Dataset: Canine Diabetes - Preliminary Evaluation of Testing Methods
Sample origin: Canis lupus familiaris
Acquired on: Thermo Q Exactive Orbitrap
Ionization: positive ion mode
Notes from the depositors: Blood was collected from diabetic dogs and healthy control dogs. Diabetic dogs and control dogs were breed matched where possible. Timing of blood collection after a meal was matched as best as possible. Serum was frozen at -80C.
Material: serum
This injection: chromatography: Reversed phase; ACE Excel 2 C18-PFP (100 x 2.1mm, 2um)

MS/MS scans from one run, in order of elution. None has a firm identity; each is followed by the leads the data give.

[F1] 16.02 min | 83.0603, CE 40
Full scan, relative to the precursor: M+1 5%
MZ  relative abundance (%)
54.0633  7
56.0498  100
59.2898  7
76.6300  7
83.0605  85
C4H7N2+; most likely C4H6N2 as [M+H]+. No structure assigned.
Chance of each structure for C4H6N2 [M+H]+: Fomepizole, Cc1cn[nH]c1 0.11; 1-Methylimidazole, Cn1ccnc1 0.05; not listed 0.84
Peak formulas, by exact mass: m/z 83.0605 precursor; m/z 56.0498 C3H6N+

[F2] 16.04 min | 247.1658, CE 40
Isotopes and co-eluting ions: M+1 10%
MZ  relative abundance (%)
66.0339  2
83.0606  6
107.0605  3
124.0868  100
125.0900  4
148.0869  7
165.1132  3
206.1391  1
Tentative composition C12H19N6+.
Peak formulas, by exact mass: m/z 148.0869 C8H10N3+; m/z 124.0868 C6H10N3+; m/z 83.0606 C4H7N2+

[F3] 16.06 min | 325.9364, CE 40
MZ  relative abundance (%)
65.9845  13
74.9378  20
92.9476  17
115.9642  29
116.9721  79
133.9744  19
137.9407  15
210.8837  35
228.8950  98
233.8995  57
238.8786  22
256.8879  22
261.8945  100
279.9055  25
Likely inorganic or metal-containing ion.

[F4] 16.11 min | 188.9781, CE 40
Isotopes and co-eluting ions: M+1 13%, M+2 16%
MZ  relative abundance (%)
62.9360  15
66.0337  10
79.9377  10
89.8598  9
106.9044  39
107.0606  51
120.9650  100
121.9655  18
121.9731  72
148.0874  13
Likely inorganic or metal-containing ion.

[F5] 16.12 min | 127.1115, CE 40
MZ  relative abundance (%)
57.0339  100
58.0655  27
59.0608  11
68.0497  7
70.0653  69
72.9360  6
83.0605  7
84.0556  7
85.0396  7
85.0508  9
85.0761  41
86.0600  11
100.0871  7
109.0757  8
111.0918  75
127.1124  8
Formula: undetermined. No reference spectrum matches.

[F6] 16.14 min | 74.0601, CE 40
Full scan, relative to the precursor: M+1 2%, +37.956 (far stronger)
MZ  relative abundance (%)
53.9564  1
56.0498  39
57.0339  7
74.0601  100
Composition C3H8NO+; not identified further.
Chance of each structure for C3H7NO [M+H]+: N-Methylacetamide, CNC(C)=O 0.30; Aminoacetone, CC(=O)CN 0.09; 1-methylaziridin-2-ol, CN1CC1O 0.08; Acetone oxime, CC(C)=NO 0.08; 3-methylaziridin-2-ol, CC1NC1O 0.07; not listed 0.38
Peak formulas, by exact mass: m/z 74.0601 precursor; m/z 57.0339 C3H5O+; m/z 56.0498 C3H6N+

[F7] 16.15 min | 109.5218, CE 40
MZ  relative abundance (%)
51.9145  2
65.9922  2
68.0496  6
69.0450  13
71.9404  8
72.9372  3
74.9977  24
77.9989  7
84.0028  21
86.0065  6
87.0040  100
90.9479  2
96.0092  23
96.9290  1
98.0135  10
Formula: undetermined. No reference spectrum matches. The spectrum may be mixed.

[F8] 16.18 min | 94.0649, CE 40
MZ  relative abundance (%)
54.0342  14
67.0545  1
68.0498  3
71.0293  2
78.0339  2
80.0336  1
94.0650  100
C6H8N+; most likely C6H7N as [M+H]+. No structure assigned. The spectrum may be mixed.
Peak formulas, by exact mass: m/z 94.0650 precursor; m/z 78.0339 C5H4N+; m/z 68.0498 C4H6N+; m/z 67.0545 C5H7+; m/z 54.0342 C3H4N+

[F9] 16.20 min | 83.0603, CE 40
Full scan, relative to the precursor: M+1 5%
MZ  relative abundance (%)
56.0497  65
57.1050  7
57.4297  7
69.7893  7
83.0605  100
Composition C4H7N2+; not identified further. This scan alone may not settle the call.
Chance of each structure for C4H6N2 [M+H]+: Fomepizole, Cc1cn[nH]c1 0.19; 1-Methylimidazole, Cn1ccnc1 0.05; not listed 0.76
Peak formulas, by exact mass: m/z 83.0605 precursor; m/z 56.0497 C3H6N+

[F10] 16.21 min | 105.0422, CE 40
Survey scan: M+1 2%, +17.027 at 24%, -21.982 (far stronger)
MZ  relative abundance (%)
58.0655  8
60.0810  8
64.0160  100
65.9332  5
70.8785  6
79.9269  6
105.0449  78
Formula: undetermined. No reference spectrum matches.

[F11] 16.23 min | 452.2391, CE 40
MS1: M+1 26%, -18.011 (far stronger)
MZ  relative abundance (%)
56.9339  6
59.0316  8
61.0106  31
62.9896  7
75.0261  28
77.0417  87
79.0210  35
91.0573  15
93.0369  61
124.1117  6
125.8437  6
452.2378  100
Candidate ion formulas, none certain: C23H38N3O2S2+ 0.46. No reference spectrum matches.

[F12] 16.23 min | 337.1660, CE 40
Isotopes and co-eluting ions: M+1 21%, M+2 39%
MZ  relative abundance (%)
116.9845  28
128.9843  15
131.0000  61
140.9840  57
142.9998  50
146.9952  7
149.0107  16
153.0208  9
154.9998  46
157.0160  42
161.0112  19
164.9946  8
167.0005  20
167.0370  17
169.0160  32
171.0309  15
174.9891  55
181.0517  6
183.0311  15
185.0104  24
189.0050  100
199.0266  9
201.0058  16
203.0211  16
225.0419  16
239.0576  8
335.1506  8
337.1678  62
Likely metal adduct ion.

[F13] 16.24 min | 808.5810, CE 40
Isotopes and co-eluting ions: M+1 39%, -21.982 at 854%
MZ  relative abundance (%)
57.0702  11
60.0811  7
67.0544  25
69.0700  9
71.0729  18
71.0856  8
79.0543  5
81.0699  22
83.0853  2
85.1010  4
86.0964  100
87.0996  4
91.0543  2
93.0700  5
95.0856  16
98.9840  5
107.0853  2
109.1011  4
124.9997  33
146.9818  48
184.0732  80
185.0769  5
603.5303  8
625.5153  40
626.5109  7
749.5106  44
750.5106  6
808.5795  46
C44H84NNaO8P+; most likely C44H84NO8P as [M+Na]+. No structure assigned. Class: Glycerophospholipids.
Peak formulas, by exact mass: m/z 808.5795 precursor; m/z 749.5106 C41H75NaO8P+; m/z 603.5303 C37H72NaO4+; m/z 146.9818 C2H5NaO4P+; m/z 109.1011 C8H13+; m/z 95.0856 C7H11+; m/z 93.0700 C7H9+; m/z 86.0964 C5H12N+; m/z 81.0699 C6H9+; m/z 79.0543 C6H7+; m/z 71.0856 C5H11+; m/z 69.0700 C5H9+; m/z 67.0544 C5H7+; m/z 60.0811 C3H10N+; m/z 57.0702 C4H9+

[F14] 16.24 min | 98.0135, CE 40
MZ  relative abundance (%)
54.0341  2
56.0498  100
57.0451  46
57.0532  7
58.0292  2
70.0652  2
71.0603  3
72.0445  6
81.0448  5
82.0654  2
Formula: undetermined. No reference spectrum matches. The spectrum may be mixed.

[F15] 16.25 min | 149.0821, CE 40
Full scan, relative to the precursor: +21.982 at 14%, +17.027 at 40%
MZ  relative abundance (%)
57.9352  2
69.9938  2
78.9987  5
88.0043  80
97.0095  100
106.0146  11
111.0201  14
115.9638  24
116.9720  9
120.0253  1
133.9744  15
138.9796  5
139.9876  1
Composition C7H9N4+; not identified further. This scan alone may not settle the call. Some main peaks are unassigned, so the spectrum may be mixed.

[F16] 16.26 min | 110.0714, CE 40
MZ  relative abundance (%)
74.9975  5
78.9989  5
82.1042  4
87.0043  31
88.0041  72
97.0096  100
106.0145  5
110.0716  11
C5H8N3+; most likely C5H7N3 as [M+H]+. No structure assigned. Some main peaks are unassigned, so the spectrum may be mixed. The spectrum may be mixed.

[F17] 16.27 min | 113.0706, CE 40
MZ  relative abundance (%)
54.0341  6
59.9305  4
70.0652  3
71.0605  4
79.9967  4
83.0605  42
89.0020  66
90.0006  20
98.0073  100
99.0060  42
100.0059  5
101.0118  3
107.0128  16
Tentative composition C5H9N2O+. The call may need more than this one scan. Some main peaks are unassigned, so the spectrum may be mixed. The spectrum may be mixed.

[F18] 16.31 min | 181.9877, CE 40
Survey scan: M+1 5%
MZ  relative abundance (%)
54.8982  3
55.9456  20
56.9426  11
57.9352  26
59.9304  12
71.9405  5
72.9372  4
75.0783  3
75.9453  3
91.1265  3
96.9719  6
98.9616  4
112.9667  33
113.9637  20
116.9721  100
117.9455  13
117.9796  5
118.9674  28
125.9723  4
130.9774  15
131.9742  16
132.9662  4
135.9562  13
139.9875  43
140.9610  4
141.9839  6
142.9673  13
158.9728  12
Likely inorganic or metal-containing ion.

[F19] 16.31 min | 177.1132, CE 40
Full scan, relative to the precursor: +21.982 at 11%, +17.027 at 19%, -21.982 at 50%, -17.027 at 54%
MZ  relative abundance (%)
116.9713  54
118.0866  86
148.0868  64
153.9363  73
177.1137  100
Composition C9H13N4+; not identified further. This scan alone may not settle the call.
